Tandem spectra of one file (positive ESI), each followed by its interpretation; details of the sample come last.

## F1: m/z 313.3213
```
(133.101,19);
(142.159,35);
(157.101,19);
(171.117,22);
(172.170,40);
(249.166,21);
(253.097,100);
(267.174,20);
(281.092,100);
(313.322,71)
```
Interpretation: Likely formula C19H40N2O ([M+H]+, ion C19H41N2O+). RT 9.5 min.

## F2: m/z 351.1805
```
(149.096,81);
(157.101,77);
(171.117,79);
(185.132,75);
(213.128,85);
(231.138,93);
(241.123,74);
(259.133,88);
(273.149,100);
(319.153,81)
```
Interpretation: Likely formula C19H26O6 ([M+H]+, ion C19H27O6+). (p = 0.86). RT 9.5 min.
Fragment ions: 149.096: C10H13O+; 157.101: C12H13+ loss of C7H14O6; 171.117: C13H15+ loss of C6H12O6; 185.132: C14H17+ loss of C5H10O6; 213.128: C15H17O+ loss of C4H10O5; 231.138: C15H19O2+ loss of C4H8O4; 241.123: C16H17O2+ loss of C3H10O4; 259.133: C16H19O3+ loss of C3H8O3; 273.149: C17H21O3+ loss of C2H6O3

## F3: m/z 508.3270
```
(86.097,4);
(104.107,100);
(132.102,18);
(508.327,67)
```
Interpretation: [M+H]+ of C28H45NO7; a weak lead is CCC=CCC=CCC=CCC=CCC=CCC(=O)OCC(O)COC(OCC[N+](C)(C)C)C(=O)[O-] or something close to it. (p = 0.68). RT 9.5 min.
Fragment ions: 86.097: C5H12N+; 104.107: C5H14NO+; 132.102: C6H14NO2+; 508.327: precursor
Possible structures for C28H45NO7 [M+H]+ (probability): 0.68 CCC=CCC=CCC=CCC=CCC=CCC(=O)OCC(O)COC(OCC[N+](C)(C)C)C(=O)[O-]; 0.32 something else

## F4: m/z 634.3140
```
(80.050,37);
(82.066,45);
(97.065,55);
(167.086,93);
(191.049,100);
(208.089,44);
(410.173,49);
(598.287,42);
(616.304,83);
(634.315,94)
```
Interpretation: Small ions: 97.065 C6H9O+, 82.066 C5H8N+, 80.050 C5H6N+. No formula scored well. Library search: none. RT 9.5 min.

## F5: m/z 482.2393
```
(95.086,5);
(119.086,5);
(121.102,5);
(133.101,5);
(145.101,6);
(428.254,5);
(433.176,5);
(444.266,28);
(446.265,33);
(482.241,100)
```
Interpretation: Tentative composition C24H36NO9+. This scan alone may not settle the call. RT 9.5 min.

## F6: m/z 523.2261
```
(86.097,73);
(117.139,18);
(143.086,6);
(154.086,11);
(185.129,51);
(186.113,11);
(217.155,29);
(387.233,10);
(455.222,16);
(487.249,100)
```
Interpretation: Small ions: 154.086 C8H12NO2+, 143.086 C11H11+, 117.139 C6H17N2+, 86.097 C5H12N+. Often a marker: 86.097 (leucine or isoleucine immonium); isomers are possible. No formula scored well. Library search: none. RT 9.6 min.

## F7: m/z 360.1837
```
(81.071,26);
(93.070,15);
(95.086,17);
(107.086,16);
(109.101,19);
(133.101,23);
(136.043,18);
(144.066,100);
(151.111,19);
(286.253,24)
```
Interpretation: Tentative composition C17H30NO5S+. (p = 0.51). RT 9.6 min.
Fragment ions: 81.071: C6H9+; 93.070: C7H9+; 95.086: C7H11+; 107.086: C8H11+; 109.101: C8H13+; 133.101: C10H13+; 136.043: C4H10NO2S+; 144.066: C6H10NO3+; 151.111: C10H15O+

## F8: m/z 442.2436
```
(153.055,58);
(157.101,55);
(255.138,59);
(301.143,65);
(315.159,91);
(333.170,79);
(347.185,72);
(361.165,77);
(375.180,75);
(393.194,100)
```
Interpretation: Likely formula C22H32O8 ([M+NH4]+, ion C22H36NO8+). (p = 0.96). RT 9.6 min.
Fragment ions: 153.055: C8H9O3+; 157.101: C12H13+; 315.159: C19H23O4+ loss of C3H13NO4; 333.170: C19H25O5+ loss of C3H11NO3; 347.185: C20H27O5+ loss of C2H9NO3; 361.165: C20H25O6+ loss of C2H11NO2

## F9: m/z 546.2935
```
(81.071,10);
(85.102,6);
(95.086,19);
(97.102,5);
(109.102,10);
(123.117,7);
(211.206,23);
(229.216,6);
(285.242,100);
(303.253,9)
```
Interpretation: Tentatively the lipid SQMG 14:0 (C23H44O11S, [M+NH4]+). (p = 0.65). RT 9.6 min.
Fragment ions: 81.071: C6H9+; 85.102: C6H13+; 95.086: C7H11+; 97.102: C7H13+; 109.102: C8H13+; 123.117: C9H15+; 211.206: C14H27O+; 229.216: C14H29O2+; 285.242: C17H33O3+; 303.253: C17H35O4+

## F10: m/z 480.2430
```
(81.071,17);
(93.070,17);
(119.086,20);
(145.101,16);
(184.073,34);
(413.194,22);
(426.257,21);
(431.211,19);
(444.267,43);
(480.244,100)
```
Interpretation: Losses from the precursor: HCl to 444.267. Small ions: 119.086 C9H11+, 93.070 C7H9+, 81.071 C6H9+. No formula scored well. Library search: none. RT 9.6 min.

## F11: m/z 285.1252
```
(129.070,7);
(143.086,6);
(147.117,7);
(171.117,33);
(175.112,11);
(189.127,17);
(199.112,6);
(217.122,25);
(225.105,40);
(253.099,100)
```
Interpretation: Tentative composition C15H22ClO3+. (p = 0.64). RT 9.6 min.
Fragment ions: 129.070: C10H9+ loss of C5H13ClO3; 143.086: C11H11+ loss of C4H11ClO3; 147.117: C11H15+ loss of C4H7ClO3; 171.117: C13H15+ loss of C2H7ClO3; 175.112: C12H15O+ loss of C3H7ClO2; 189.127: C13H17O+ loss of C2H5ClO2; 199.112: C14H15O+ loss of CH7ClO2; 217.122: C14H17O2+ loss of CH5ClO; 225.105: C13H18ClO+ loss of C2H4O2; 253.099: C14H18ClO2+ loss of CH4O

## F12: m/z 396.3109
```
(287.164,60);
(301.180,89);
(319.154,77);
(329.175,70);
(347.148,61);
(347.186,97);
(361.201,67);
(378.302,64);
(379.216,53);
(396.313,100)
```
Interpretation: Composition C23H42NO4+; not identified further. Some main peaks are unassigned, so the spectrum may be mixed. RT 9.6 min.

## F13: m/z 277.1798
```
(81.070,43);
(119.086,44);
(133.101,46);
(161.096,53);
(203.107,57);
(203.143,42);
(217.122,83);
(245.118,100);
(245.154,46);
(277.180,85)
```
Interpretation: Composition C17H25O3+; not identified further. (p = 1.00). RT 9.6 min.
Fragment ions: 81.070: C6H9+ loss of C11H16O3; 119.086: C9H11+ loss of C8H14O3; 133.101: C10H13+ loss of C7H12O3; 161.096: C11H13O+ loss of C6H12O2; 203.107: C13H15O2+ loss of C4H10O; 203.143: C14H19O+ loss of C3H6O2; 217.122: C14H17O2+ loss of C3H8O; 245.154: C16H21O2+ loss of CH4O; 277.180: precursor

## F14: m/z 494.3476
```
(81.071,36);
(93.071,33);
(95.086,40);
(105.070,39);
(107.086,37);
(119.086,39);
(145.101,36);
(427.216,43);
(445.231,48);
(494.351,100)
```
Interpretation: Composition C28H48NO6+; not identified further. (p = 0.91). RT 9.7 min.
Fragment ions: 81.071: C6H9+; 93.071: C7H9+; 95.086: C7H11+; 105.070: C8H9+; 107.086: C8H11+; 119.086: C9H11+; 494.351: precursor

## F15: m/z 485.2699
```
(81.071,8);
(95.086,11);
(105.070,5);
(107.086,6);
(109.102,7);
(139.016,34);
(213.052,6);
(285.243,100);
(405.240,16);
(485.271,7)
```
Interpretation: Small ions: 109.102 C8H13+, 107.086 C8H11+, 105.070 C8H9+, 95.086 C7H11+, 81.071 C6H9+. No formula scored well. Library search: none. RT 9.7 min.

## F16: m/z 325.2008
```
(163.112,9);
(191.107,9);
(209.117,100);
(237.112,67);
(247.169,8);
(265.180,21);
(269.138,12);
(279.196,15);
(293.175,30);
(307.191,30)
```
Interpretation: Likely formula C18H28O5 ([M+H]+, ion C18H29O5+). (p = 0.86). RT 9.7 min.
Fragment ions: 163.112: C11H15O+ loss of C7H14O4; 191.107: C12H15O2+ loss of C6H14O3; 209.117: C12H17O3+ loss of C6H12O2; 237.112: C13H17O4+ loss of C5H12O; 247.169: C16H23O2+ loss of C2H6O3; 265.180: C16H25O3+ loss of C2H4O2; 269.138: C14H21O5+ loss of C4H8; 279.196: C17H27O3+ loss of CH2O2; 293.175: C17H25O4+ loss of CH4O; 307.191: C18H27O4+ loss of H2O

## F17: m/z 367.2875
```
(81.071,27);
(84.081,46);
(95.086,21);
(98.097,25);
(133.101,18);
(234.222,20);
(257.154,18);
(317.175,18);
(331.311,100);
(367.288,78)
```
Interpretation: Losses from the precursor: HCl to 331.311. Small ions: 133.101 C10H13+, 98.097 C6H12N+, 95.086 C7H11+, 84.081 C5H10N+, 81.071 C6H9+. Often a marker: 84.081 (lysine or pipecolate immonium); isomers are possible. No formula scored well. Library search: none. RT 9.7 min.

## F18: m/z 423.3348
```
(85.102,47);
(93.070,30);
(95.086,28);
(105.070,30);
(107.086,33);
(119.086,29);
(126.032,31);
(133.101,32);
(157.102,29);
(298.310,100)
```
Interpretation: Small ions: 157.102 C12H13+, 133.101 C10H13+, 119.086 C9H11+, 107.086 C8H11+, 105.070 C8H9+, 95.086 C7H11+, 93.070 C7H9+, 85.102 C6H13+. No formula scored well. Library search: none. RT 9.7 min.

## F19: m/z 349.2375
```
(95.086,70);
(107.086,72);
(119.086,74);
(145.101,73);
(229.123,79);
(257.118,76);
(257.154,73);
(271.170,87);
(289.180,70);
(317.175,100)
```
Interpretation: Likely formula C21H32O4 ([M+H]+, ion C21H33O4+). (p = 0.85). RT 9.7 min.
Fragment ions: 95.086: C7H11+; 107.086: C8H11+; 119.086: C9H11+; 271.170: C18H23O2+ loss of C3H10O2; 289.180: C18H25O3+ loss of C3H8O

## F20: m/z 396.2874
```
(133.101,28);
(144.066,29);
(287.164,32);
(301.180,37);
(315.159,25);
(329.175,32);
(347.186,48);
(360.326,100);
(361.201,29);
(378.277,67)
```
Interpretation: Small ions: 144.066 C6H10NO3+, 133.101 C10H13+. No formula scored well. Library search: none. RT 9.8 min.

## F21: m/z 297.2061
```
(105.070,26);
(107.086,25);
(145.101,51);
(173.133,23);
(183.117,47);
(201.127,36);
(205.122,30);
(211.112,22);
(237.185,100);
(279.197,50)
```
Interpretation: Tentative composition C17H29O4+. (p = 0.82). RT 9.8 min.
Fragment ions: 105.070: C8H9+ loss of C9H20O4; 107.086: C8H11+ loss of C9H18O4; 183.117: C14H15+ loss of C3H14O4; 201.127: C14H17O+ loss of C3H12O3; 237.185: C15H25O2+ loss of C2H4O2; 279.197: C17H27O3+ loss of H2O

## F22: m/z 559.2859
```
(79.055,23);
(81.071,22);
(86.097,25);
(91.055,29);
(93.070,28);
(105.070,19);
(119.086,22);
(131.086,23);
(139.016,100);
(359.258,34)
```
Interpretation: Small ions: 131.086 C10H11+, 119.086 C9H11+, 105.070 C8H9+, 93.070 C7H9+, 91.055 C7H7+, 86.097 C5H12N+, 81.071 C6H9+, 79.055 C6H7+. Often a marker: 91.055 (benzyl or tropylium), 86.097 (leucine or isoleucine immonium); isomers are possible. No formula scored well. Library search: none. RT 9.8 min.

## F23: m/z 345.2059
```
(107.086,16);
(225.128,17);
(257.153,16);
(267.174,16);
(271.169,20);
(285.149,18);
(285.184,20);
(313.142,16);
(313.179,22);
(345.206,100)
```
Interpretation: Composition C21H29O4+; not identified further. (p = 1.00). RT 9.8 min.
Fragment ions: 107.086: C8H11+; 225.128: C16H17O+ loss of C5H12O3; 285.149: C18H21O3+ loss of C3H8O; 345.206: precursor

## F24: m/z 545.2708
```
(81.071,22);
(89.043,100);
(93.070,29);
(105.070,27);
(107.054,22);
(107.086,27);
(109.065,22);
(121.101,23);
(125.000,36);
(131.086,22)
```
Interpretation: Small ions: 131.086 C10H11+, 121.101 C9H13+, 109.065 C7H9O+, 107.086 C8H11+, 105.070 C8H9+, 93.070 C7H9+. No formula scored well. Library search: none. RT 9.8 min.

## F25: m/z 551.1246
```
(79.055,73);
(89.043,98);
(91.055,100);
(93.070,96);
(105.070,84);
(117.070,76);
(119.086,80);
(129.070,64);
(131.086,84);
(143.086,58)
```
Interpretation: Small ions: 143.086 C11H11+, 131.086 C10H11+, 129.070 C10H9+, 119.086 C9H11+, 117.070 C9H9+, 105.070 C8H9+, 93.070 C7H9+, 91.055 C7H7+, 79.055 C6H7+. Often a marker: 91.055 (benzyl or tropylium); isomers are possible. No formula scored well. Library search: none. RT 9.8 min.

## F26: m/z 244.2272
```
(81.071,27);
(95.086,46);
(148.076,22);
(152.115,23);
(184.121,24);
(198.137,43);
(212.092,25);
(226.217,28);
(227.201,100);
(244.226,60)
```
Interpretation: [M+H]+ of C14H29NO2; probably N-lauroylethanolamine, CCCCCCCCCCCC(=O)NCCO or a near isomer. (p = 0.74). RT 9.8 min.
Fragment ions: 81.071: C6H9+ loss of C8H21NO2; 95.086: C7H11+ loss of C7H19NO2; 226.217: C14H28NO+ loss of H2O; 227.201: C14H27O2+ loss of NH3; 244.226: precursor
Possible structures for C14H29NO2 [M+H]+ (probability): 0.43 N-lauroylethanolamine, CCCCCCCCCCCC(=O)NCCO; 0.57 something else

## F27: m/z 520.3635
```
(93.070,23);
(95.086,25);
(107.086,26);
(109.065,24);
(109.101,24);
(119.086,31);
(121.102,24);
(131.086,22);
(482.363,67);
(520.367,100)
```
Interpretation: Composition C30H50NO6+; not identified further. (p = 0.97). RT 9.9 min.
Fragment ions: 93.070: C7H9+; 95.086: C7H11+; 107.086: C8H11+; 109.065: C7H9O+; 109.101: C8H13+; 119.086: C9H11+; 121.102: C9H13+; 131.086: C10H11+; 520.367: precursor

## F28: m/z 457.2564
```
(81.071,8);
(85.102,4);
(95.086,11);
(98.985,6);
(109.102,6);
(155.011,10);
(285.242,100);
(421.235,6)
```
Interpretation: Likely the lipid LPG 14:0 (C20H41O9P, [M+H]+). (p = 0.85). RT 9.9 min.
Fragment ions: 81.071: C6H9+; 85.102: C6H13+; 95.086: C7H11+; 98.985: H4O4P+; 109.102: C8H13+; 155.011: C3H8O5P+; 285.242: C17H33O3+ loss of C3H9O6P

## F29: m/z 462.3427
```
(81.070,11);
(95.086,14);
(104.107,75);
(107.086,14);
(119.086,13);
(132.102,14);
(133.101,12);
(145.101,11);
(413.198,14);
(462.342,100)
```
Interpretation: [M+H]+ of C24H47NO7; probably LDGCC 14:0, CCCCCCCCCCCCCC(=O)OCC(O)COC(OCC[N+](C)(C)C)C(=O)[O-] or a near isomer. This scan alone may not settle the call. (p = 0.77). RT 9.9 min.
Fragment ions: 81.070: C6H9+; 95.086: C7H11+; 104.107: C5H14NO+; 107.086: C8H11+; 119.086: C9H11+; 132.102: C6H14NO2+; 133.101: C10H13+; 462.342: precursor
Possible structures for C24H47NO7 [M+H]+ (probability): 0.27 LDGCC 14:0, CCCCCCCCCCCCCC(=O)OCC(O)COC(OCC[N+](C)(C)C)C(=O)[O-]; 0.73 something else

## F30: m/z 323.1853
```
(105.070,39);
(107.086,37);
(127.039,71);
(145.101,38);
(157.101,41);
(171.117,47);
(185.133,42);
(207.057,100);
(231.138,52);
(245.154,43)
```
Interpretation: Tentative composition C18H27O5+. (p = 0.84). RT 9.9 min.
Fragment ions: 105.070: C8H9+; 107.086: C8H11+; 127.039: C6H7O3+ loss of C12H20O2; 157.101: C12H13+ loss of C6H14O5; 171.117: C13H15+ loss of C5H12O5; 185.133: C14H17+ loss of C4H10O5; 231.138: C15H19O2+ loss of C3H8O3; 245.154: C16H21O2+ loss of C2H6O3

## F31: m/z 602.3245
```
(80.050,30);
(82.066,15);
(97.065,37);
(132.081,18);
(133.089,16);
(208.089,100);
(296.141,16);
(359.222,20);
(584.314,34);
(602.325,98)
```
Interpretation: Ranked ion formulas (unconfirmed): C33H49NO7P+ (score 0.83, explains 96%). Top candidate: [M+H]+ of C33H48NO7P. Assuming C33H49NO7P+: peaks explained: 584.314 C33H47NO6P+, 359.222 C22H31O4+, 296.141 C15H23NO3P+, 132.081 C9H10N+, 97.065 C6H9O+, 82.066 C5H8N+, 80.050 C5H6N+. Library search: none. RT 9.9 min.

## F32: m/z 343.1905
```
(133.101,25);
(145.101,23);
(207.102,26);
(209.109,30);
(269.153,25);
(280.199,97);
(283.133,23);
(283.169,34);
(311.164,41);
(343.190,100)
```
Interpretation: Composition C21H27O4+; not identified further. (p = 0.95). RT 9.9 min.
Fragment ions: 133.101: C10H13+; 207.102: C12H15O3+ loss of C9H12O; 283.133: C18H19O3+ loss of C3H8O; 283.169: C19H23O2+ loss of C2H4O2; 311.164: C20H23O3+ loss of CH4O; 343.190: precursor

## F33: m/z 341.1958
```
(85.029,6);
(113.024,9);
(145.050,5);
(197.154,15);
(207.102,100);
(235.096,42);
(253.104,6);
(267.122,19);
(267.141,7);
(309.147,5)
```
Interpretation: Likely formula C18H28O6 ([M+H]+, ion C18H29O6+). (p = 0.88). RT 9.9 min.
Fragment ions: 85.029: C4H5O2+; 113.024: C5H5O3+; 145.050: C6H9O4+ loss of C12H20O2; 197.154: C12H21O2+ loss of C6H8O4; 207.102: C12H15O3+ loss of C6H14O3

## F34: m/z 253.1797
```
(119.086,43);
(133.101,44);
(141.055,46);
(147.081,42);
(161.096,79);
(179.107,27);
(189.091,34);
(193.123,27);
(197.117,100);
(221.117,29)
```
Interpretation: Likely formula C15H24O3 ([M+H]+, ion C15H25O3+). (p = 0.89). RT 9.9 min.
Fragment ions: 119.086: C9H11+ loss of C6H14O3; 133.101: C10H13+ loss of C5H12O3; 141.055: C7H9O3+ loss of C8H16; 179.107: C11H15O2+ loss of C4H10O; 193.123: C12H17O2+ loss of C3H8O; 197.117: C11H17O3+ loss of C4H8

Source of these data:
Source given for the study: environmental samples
Instrument: Q Exactive
Preparation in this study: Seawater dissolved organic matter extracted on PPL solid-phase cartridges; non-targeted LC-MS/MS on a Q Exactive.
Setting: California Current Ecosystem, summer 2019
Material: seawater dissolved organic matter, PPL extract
Extract: PPL solid-phase extraction
Study: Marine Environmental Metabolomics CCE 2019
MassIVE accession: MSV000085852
